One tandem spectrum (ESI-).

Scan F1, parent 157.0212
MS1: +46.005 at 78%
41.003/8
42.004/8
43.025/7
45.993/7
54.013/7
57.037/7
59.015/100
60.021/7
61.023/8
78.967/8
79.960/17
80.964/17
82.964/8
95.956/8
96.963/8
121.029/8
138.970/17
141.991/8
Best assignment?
Unknown. tR 1.5 min.

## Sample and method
Source: Haliotis discus hannai
Mass spectrometer: ABI Sciex 5600 TripleTOF
Treatment: 31 °C acute heat for 3 hours
Method: negative ion mode, HILIC
Material: hepatopancreas
Acclimation: 30 °C for 62 days
Sample: heat exposure: group H exposure to 31°C for 3hours; chromatography: HILIC; Acquity UPLC BEH Amide (100 x 2.1mm, 1.7µm)
Data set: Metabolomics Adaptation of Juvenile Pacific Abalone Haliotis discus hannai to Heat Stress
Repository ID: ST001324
